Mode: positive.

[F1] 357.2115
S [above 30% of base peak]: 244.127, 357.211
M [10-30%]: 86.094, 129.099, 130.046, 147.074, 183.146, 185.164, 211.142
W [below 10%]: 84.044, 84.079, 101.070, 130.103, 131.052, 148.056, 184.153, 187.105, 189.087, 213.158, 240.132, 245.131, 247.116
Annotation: [M+H]+ of C16H28N4O5; a weak lead is Ile-Pro-Gln, CCC(C)C(N)C(=O)N1CCCC1C(=O)NC(CCC(N)=O)C(=O)O or something close to it. Observed at 0.7 min.
Annotated peaks: 84.044: C4H6NO+ | 84.079: C5H10N+ | 185.164: C10H21N2O+ | 211.142: C11H19N2O2+ | 213.158: C11H21N2O2+ | 240.132: C11H18N3O3+ | 244.127: C10H18N3O4+ | 357.211: precursor
Structure candidates for C16H28N4O5 [M+H]+, most likely first: Ile-Pro-Gln, CCC(C)C(N)C(=O)N1CCCC1C(=O)NC(CCC(N)=O)C(=O)O: 0.26 | Leu-Pro-Gln, CC(C)CC(N)C(=O)N1CCCC1C(=O)NC(CCC(N)=O)C(=O)O: 0.15 | not listed: 0.59

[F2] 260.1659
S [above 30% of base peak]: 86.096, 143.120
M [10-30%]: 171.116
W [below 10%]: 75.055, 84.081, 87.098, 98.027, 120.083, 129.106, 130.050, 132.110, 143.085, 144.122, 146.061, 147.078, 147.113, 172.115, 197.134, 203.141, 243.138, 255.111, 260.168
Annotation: Low-mass fragments fit 86.096 C5H12N+. No formula scored well. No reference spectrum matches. Observed at 0.5 min.

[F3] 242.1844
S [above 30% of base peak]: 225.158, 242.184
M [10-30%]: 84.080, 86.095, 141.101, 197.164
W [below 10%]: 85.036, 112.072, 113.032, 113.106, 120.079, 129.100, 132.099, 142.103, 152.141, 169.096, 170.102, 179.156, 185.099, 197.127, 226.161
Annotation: C12H24N3O2+; most likely C12H23N3O2 as [M+H]+. No structure assigned. This scan alone may not settle the call. Observed at 0.6 min.
Annotated peaks: 84.080: C5H10N+ | 86.095: C5H12N+ | 113.106: C6H13N2+ | 197.164: C11H21N2O+ | 225.158: C12H21N2O2+ | 242.184: precursor

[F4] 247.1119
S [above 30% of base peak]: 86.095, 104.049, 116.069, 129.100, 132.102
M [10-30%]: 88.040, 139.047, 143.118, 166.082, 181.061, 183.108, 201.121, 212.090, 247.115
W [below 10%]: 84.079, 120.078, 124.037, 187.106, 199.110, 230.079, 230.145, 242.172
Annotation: Ion formula C10H19N2O3S+; adduct and structure open. This scan alone may not settle the call. Much of the strong signal is not assigned to this ion. Observed at 0.6 min.

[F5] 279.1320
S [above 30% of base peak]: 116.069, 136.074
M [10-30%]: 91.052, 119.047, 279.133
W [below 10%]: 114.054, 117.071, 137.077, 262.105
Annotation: Ion formula C14H19N2O4+; adduct and structure open. This scan alone may not settle the call. Observed at 0.7 min.

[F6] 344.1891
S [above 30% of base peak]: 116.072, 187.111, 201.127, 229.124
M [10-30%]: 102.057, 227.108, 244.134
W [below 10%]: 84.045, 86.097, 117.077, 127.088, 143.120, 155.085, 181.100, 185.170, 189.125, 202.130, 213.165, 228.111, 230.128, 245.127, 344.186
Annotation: Low-mass fragments fit 155.085 C12H11+, 86.097 C5H12N+, 84.045 C4H6NO+. No formula scored well. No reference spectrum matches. Observed at 0.5 min.

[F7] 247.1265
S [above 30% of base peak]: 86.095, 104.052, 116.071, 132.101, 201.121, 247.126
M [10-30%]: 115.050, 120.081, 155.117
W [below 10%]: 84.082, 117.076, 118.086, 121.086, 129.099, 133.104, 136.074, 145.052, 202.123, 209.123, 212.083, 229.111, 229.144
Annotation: Neutral losses: CH2O2 to 201.121. Low-mass fragments fit 86.095 C5H12N+, 84.082 C5H10N+. No formula scored well. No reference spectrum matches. Observed at 0.7 min.

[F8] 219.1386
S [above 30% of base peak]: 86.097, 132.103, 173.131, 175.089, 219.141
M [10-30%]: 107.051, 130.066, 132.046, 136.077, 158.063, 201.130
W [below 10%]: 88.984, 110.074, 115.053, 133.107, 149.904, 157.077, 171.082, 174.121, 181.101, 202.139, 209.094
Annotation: Low-mass fragments fit 86.097 C5H12N+. No formula scored well. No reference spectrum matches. Observed at 0.5 min.

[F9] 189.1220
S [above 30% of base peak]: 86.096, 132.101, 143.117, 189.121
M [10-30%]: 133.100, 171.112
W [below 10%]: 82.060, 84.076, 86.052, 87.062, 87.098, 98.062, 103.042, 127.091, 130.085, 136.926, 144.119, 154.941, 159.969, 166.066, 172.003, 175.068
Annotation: C8H17N2O3+; most likely C8H16N2O3 as [M+H]+. No structure assigned. Likely class: Carboxylic acids and derivatives. This scan alone may not settle the call. Observed at 0.6 min.
Annotated peaks: 86.096: C5H12N+ | 130.085: C6H12NO2+ | 132.101: C6H14NO2+ | 143.117: C7H15N2O+ | 171.112: C8H15N2O2+ | 189.121: precursor
Structure candidates for C8H16N2O3 [M+H]+, most likely first: Gly-Leu, CC(C)CC(NC(=O)CN)C(=O)O: 0.30 | Gly-Ile, CCC(C)C(NC(=O)CN)C(=O)O: 0.06 | not listed: 0.64

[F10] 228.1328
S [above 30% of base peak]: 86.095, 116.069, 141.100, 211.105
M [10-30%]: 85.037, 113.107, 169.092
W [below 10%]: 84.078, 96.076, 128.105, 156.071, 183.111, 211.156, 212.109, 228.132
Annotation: Ion formula C10H18N3O3+; adduct and structure open. This scan alone may not settle the call. Observed at 0.7 min.

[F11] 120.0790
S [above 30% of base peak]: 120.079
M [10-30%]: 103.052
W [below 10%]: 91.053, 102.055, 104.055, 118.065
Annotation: Neutral losses: NH3 to 103.052. No formula scored well. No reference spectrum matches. Observed at 0.6 min.

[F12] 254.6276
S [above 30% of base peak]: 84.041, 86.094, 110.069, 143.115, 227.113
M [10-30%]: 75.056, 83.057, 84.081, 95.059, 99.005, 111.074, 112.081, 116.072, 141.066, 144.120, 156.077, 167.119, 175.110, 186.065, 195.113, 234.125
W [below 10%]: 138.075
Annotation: No formula scored well. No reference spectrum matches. Observed at 0.7 min.

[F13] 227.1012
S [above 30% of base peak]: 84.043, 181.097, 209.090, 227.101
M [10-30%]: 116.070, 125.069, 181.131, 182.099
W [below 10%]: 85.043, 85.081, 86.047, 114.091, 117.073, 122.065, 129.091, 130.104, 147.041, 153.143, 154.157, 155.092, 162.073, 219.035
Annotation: C10H15N2O4+; most likely C10H14N2O4 as [M+H]+. No structure assigned. This scan alone may not settle the call. Observed at 0.6 min.
Annotated peaks: 84.043: C4H6NO+ | 114.091: C6H12NO+ | 116.070: C5H10NO2+ | 125.069: C6H9N2O+ | 147.041: C4H7N2O4+ | 181.097: C9H13N2O2+ | 209.090: C10H13N2O3+ | 227.101: precursor

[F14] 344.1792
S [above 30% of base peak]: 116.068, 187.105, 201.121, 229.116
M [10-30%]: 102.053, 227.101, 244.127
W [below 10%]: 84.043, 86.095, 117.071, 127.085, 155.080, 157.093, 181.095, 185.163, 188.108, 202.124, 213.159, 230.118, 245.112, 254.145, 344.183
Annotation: Ion formula C15H26N3O6+; adduct and structure open. This scan alone may not settle the call. Observed at 0.5 min.

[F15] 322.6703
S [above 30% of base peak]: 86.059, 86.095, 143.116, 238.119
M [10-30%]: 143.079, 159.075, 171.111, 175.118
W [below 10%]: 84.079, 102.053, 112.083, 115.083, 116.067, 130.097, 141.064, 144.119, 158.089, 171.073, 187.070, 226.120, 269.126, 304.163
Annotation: Low-mass fragments fit 86.095 C5H12N+, 86.059 C4H8NO+. No formula scored well. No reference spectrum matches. Observed at 0.6 min.

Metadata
Study organism: Homo sapiens
MS platform: maXis
Preparation in this study: Culture supernatant cleaned by Oasis HLB SPE (wash 5% methanol, elute 100% methanol); reverse phase C18 LC-MS, positive ESI, maXis Impact HD.
Sample metadata: setting: anaerobic; medium: brain heart infusion broth; method: C18 reverse phase, positive ESI, maXis Impact HD; strain: Bifidobacterium breve EX336960VC19; extract: SPE, 100% methanol elution; material: culture supernatant
Project: HMP cultures full set
MassIVE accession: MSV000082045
